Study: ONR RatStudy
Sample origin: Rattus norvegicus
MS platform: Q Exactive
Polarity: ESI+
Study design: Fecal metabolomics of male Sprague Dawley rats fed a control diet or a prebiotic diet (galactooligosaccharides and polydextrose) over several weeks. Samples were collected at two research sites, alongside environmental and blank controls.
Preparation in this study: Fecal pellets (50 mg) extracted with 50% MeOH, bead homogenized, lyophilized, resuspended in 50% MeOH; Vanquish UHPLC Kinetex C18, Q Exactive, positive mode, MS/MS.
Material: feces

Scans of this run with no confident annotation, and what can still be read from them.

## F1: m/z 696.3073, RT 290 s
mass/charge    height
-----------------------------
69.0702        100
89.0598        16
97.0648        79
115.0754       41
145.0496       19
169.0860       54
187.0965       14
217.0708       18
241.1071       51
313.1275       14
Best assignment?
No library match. Ranked ion formulas (unconfirmed): C30H50NO17+, score 0.59. If right, neutral C30H46O17, [M+NH4]+. If C30H50NO17+: fragments: 313.1275 C15H21O7+, 241.1071 C12H17O5+, 217.0708 C9H13O6+, 187.0965 C9H15O4+, 169.0860 C9H13O3+, 145.0496 C6H9O4+, 115.0754 C6H11O2+, 97.0648 C6H9O+, 89.0598 C4H9O2+, 69.0702 C5H9+.

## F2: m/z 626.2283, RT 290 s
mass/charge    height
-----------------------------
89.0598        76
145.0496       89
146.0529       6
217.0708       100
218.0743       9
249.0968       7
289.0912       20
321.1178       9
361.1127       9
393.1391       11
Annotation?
Ion C25H40NO17+, likely [M+NH4]+ of C25H36O17; structure open. Likely class: Carboxylic acids and derivatives.
Possible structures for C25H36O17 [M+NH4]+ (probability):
  COC(=O)C(C)OC(=O)C(C)OC(=O)C(C)OC(=O)C(C)OC(=O)C(C)OC(=O)C(C)OC(=O)C(C)OC(=O)C(C)O (in silico): 19%
  not listed: 81%
Peaks:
  89.0598 C4H9O2+
  145.0496 C6H9O4+
  217.0708 C9H13O6+
  249.0968 C10H17O7+
  289.0912 C12H17O8+
  321.1178 C13H21O9+
  361.1127 C15H21O10+
  393.1391 C16H25O11+

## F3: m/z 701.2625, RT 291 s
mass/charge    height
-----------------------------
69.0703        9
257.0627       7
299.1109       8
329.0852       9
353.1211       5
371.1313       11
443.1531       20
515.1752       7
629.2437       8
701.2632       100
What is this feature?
Ion formula probably C30H46NaO17+.
Peaks:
  69.0703 C5H9+
  257.0627 C9H14NaO7+
  371.1313 C15H24NaO9+
  701.2632 precursor

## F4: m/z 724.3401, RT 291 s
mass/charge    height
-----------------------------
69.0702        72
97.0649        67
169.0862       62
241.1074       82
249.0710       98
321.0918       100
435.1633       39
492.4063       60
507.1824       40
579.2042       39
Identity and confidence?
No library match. No confident formula. Fragments with one fitting formula: 69.0702 C5H9+.

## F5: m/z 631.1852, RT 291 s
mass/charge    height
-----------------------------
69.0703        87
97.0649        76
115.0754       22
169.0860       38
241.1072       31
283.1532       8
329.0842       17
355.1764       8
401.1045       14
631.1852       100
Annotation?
Ion C25H36NaO17+, likely [M+Na]+ of C25H36O17; structure open. Likely class: Carboxylic acids and derivatives. This ion alone may not settle the call.
Peaks:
  69.0703 C5H9+
  97.0649 C6H9O+
  115.0754 C6H11O2+
  169.0860 C9H13O3+
  241.1072 C12H17O5+
  329.0842 C12H18NaO9+
  355.1764 C18H27O7+
  401.1045 C15H22NaO11+
  631.1852 precursor

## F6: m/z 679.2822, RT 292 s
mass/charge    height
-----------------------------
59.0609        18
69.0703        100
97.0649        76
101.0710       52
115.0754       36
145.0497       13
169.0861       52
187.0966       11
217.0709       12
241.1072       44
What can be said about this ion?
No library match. No confident formula. Fragments with one fitting formula: 101.0710 C4H9N2O+, 69.0703 C5H9+, 59.0609 C2H7N2+.

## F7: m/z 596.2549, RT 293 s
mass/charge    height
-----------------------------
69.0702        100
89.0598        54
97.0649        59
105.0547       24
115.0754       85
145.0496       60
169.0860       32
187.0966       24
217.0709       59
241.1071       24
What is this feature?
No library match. Ranked ion formulas (unconfirmed): C25H42NO15+, score 0.55. If right, neutral C25H38O15, [M+NH4]+. If C25H42NO15+: main product ions: 241.1071 C12H17O5+, 217.0709 C9H13O6+, 187.0966 C9H15O4+, 169.0860 C9H13O3+, 145.0496 C6H9O4+, 115.0754 C6H11O2+, 105.0547 C4H9O3+, 97.0649 C6H9O+, 89.0598 C4H9O2+, 69.0702 C5H9+.

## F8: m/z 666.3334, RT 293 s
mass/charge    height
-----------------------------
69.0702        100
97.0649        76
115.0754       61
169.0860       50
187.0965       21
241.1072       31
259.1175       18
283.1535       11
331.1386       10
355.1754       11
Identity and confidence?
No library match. Ranked ion formulas (unconfirmed): C30H52NO15+, score 0.36. Fragments with one fitting formula: 69.0702 C5H9+.

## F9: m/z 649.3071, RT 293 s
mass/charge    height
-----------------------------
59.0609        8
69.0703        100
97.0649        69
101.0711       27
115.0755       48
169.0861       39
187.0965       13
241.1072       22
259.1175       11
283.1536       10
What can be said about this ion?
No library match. No confident formula. Fragments with one fitting formula: 101.0711 C4H9N2O+, 69.0703 C5H9+, 59.0609 C2H7N2+.

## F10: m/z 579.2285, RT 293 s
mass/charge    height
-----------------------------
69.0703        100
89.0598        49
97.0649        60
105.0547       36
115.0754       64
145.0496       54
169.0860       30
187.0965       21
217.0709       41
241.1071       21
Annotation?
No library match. Ranked ion formulas (unconfirmed): C25H39O15+, score 0.49. Fragments with one fitting formula: 105.0547 C4H9O3+, 89.0598 C4H9O2+, 69.0703 C5H9+. Possible markers: 89.0598 (polyethylene glycol unit).

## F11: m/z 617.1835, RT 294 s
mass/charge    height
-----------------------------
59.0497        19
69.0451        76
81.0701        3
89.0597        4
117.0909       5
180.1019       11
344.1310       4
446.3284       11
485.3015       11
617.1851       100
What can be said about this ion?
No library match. No confident formula. Fragments with one fitting formula: 69.0451 C3H5N2+, 59.0497 C3H7O+.

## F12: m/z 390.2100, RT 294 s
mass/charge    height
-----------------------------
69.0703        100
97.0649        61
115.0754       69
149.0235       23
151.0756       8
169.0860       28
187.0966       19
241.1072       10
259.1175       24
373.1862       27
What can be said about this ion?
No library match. Ranked ion formulas (unconfirmed): C18H32NO8+, score 0.54. If right, neutral C18H28O8, [M+NH4]+. If C18H32NO8+: main product ions: 373.1862 C18H29O8+, 259.1175 C12H19O6+, 241.1072 C12H17O5+, 187.0966 C9H15O4+, 169.0860 C9H13O3+, 151.0756 C9H11O2+, 149.0235 C8H5O3+, 115.0754 C6H11O2+, 97.0649 C6H9O+, 69.0703 C5H9+.

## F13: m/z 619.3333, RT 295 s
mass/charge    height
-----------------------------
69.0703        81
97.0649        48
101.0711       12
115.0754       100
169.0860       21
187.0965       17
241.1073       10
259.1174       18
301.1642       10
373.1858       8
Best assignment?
Ion formula probably C30H51O13+.
Possible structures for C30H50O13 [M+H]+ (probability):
  COCC(OC(=O)CC1(C)OCCC(C)O1)C(CCOC(=O)CC1(C)OCCC(C)O1)OC(=O)CC1(C)OCCC(C)O1: 19%
  not listed: 81%
Peaks:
  69.0703 C5H9+
  97.0649 C6H9O+
  115.0754 C6H11O2+
  169.0860 C9H13O3+
  187.0965 C9H15O4+
  241.1073 C12H17O5+
  259.1174 C12H19O6+
  301.1642 C15H25O6+
  373.1858 C18H29O8+

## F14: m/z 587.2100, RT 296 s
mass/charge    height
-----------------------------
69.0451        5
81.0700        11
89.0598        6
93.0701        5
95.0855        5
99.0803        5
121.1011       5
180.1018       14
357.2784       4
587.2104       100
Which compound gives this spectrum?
Ion C25H40KO13+, likely [M+K]+ of C25H40O13; structure open. Likely class: Carboxylic acids and derivatives. This ion alone may not settle the call.
Peaks:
  81.0700 C6H9+
  89.0598 C4H9O2+
  93.0701 C7H9+
  95.0855 C7H11+
  99.0803 C6H11O+
  121.1011 C9H13+
  587.2104 precursor

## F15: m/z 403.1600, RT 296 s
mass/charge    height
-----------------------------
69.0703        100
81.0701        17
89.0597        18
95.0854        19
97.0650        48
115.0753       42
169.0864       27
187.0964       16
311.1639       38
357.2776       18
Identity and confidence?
Ion formula probably C18H27O10+.
Peaks:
  69.0703 C5H9+
  81.0701 C6H9+
  89.0597 C4H9O2+
  95.0854 C7H11+
  97.0650 C6H9O+
  115.0753 C6H11O2+
  169.0864 C9H13O3+
  187.0964 C9H15O4+

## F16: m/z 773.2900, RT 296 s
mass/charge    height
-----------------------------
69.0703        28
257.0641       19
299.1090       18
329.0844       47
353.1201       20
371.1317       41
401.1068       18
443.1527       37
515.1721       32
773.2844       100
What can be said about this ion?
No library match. No confident formula. Fragments with one fitting formula: 69.0703 C5H9+.

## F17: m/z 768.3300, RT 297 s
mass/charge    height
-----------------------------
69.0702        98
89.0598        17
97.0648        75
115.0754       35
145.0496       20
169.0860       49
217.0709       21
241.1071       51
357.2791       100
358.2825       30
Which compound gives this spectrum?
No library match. No confident formula. Fragments with one fitting formula: 89.0598 C4H9O2+, 69.0702 C5H9+. Possible markers: 89.0598 (polyethylene glycol unit).

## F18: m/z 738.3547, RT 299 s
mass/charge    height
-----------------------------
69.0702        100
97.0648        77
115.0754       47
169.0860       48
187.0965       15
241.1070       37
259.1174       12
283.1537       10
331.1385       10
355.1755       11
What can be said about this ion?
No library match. Ranked ion formulas (unconfirmed): C33H56NO17+, score 0.51. If right, neutral C33H52O17, [M+NH4]+. If C33H56NO17+: fragments: 355.1755 C18H27O7+, 331.1385 C15H23O8+, 283.1537 C15H23O5+, 259.1174 C12H19O6+, 241.1070 C12H17O5+, 187.0965 C9H15O4+, 169.0860 C9H13O3+, 115.0754 C6H11O2+, 97.0648 C6H9O+, 69.0702 C5H9+.

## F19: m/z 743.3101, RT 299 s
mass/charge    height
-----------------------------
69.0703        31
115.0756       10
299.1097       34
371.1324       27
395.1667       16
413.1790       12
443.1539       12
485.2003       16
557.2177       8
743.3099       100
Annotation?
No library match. Ranked ion formulas (unconfirmed): C33H52NaO17+, score 0.26. Fragments with one fitting formula: 69.0703 C5H9+.

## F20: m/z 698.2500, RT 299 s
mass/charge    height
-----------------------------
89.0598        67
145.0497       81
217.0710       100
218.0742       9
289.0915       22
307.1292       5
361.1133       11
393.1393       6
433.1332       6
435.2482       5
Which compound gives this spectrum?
Ion formula probably C28H44NO19+.
Peaks:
  89.0598 C4H9O2+
  145.0497 C6H9O4+
  217.0710 C9H13O6+
  289.0915 C12H17O8+
  361.1133 C15H21O10+
  393.1393 C16H25O11+
  433.1332 C18H25O12+

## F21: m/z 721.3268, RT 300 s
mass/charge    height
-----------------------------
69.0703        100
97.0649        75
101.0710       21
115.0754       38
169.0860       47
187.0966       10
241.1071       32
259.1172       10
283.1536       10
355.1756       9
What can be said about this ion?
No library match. No confident formula. Fragments with one fitting formula: 101.0710 C4H9N2O+, 69.0703 C5H9+.

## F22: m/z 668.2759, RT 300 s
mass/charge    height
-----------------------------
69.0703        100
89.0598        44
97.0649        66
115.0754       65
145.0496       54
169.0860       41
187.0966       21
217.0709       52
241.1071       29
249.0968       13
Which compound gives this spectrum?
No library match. Ranked ion formulas (unconfirmed): C28H46NO17+, score 0.47. Fragments with one fitting formula: 89.0598 C4H9O2+, 69.0703 C5H9+. Possible markers: 89.0598 (polyethylene glycol unit).

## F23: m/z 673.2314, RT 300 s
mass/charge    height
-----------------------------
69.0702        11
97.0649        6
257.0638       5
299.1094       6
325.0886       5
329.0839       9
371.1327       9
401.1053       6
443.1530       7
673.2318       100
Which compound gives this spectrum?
Ion formula probably C28H42NaO17+.
Peaks:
  69.0702 C5H9+
  97.0649 C6H9O+
  257.0638 C9H14NaO7+
  299.1094 C12H20NaO7+
  325.0886 C13H18NaO8+
  329.0839 C12H18NaO9+
  401.1053 C15H22NaO11+
  673.2318 precursor

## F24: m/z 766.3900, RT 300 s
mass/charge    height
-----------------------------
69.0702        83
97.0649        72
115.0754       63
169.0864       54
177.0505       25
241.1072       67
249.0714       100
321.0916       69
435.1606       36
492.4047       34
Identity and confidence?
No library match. No confident formula. Fragments with one fitting formula: 69.0702 C5H9+.

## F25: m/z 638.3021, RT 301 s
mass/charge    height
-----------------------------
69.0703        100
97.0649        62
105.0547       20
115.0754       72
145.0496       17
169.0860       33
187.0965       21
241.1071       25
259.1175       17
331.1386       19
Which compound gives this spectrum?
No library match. Ranked ion formulas (unconfirmed): C28H48NO15+, score 0.17. Fragments with one fitting formula: 105.0547 C4H9O3+, 69.0703 C5H9+.

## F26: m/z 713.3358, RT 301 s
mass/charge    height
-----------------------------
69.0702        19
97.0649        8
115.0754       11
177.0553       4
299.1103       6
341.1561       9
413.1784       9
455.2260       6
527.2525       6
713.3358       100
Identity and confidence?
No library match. Ranked ion formulas (unconfirmed): C33H54NaO15+, score 0.14. Fragments with one fitting formula: 69.0702 C5H9+.

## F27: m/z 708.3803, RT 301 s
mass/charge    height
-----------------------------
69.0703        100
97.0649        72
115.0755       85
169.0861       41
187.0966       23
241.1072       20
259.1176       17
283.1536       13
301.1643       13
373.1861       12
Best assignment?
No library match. Ranked ion formulas (unconfirmed): C33H58NO15+, score 0.30. Fragments with one fitting formula: 69.0703 C5H9+.

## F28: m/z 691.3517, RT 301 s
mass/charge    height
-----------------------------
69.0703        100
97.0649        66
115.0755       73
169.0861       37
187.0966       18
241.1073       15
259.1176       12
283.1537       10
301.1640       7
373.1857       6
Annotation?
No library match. Ranked ion formulas (unconfirmed): C33H55O15+, score 0.17. Fragments with one fitting formula: 69.0703 C5H9+.

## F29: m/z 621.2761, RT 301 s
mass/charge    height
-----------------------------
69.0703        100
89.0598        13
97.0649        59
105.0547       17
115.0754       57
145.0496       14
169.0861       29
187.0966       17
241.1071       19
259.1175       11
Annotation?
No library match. Ranked ion formulas (unconfirmed): C28H45O15+, score 0.45. Fragments with one fitting formula: 105.0547 C4H9O3+, 89.0598 C4H9O2+, 69.0703 C5H9+.

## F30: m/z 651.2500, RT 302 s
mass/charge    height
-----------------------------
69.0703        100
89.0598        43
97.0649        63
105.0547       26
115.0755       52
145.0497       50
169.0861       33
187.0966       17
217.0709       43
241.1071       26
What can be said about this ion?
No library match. Ranked ion formulas (unconfirmed): C28H43O17+, score 0.54. If right, neutral C28H42O17, [M+H]+. If C28H43O17+: fragments: 241.1071 C12H17O5+, 217.0709 C9H13O6+, 187.0966 C9H15O4+, 169.0861 C9H13O3+, 145.0497 C6H9O4+, 115.0755 C6H11O2+, 105.0547 C4H9O3+, 97.0649 C6H9O+, 89.0598 C4H9O2+, 69.0703 C5H9+.

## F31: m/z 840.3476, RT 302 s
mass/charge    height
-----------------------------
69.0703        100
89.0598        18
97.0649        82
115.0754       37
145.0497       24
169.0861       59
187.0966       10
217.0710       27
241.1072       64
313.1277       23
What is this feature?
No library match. No confident formula. Fragments with one fitting formula: 89.0598 C4H9O2+, 69.0703 C5H9+. Possible markers: 89.0598 (polyethylene glycol unit).

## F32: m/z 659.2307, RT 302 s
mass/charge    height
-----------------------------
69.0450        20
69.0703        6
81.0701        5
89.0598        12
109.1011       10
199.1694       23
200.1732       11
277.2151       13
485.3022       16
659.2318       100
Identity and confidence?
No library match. No confident formula. Fragments with one fitting formula: 109.1011 C8H13+, 89.0598 C4H9O2+, 81.0701 C6H9+, 69.0703 C5H9+, 69.0450 C3H5N2+. Possible markers: 89.0598 (polyethylene glycol unit).

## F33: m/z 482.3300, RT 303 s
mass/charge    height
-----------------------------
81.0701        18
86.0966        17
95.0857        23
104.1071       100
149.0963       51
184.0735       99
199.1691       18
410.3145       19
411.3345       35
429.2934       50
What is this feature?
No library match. Ranked ion formulas (unconfirmed): C27H48NO4S+, score 0.55. If right, neutral C27H47NO4S, [M+H]+. If C27H48NO4S+: fragments: 199.1691 C12H23O2+, 149.0963 C10H13O+, 104.1071 C5H14NO+, 95.0857 C7H11+, 86.0966 C5H12N+, 81.0701 C6H9+.

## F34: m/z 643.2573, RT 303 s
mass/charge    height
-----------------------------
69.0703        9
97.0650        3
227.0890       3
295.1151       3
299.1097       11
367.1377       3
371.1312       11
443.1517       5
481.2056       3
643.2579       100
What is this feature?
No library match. No confident formula. Precursor loses C6H10O5 to 481.2056. Fragments with one fitting formula: 69.0703 C5H9+.
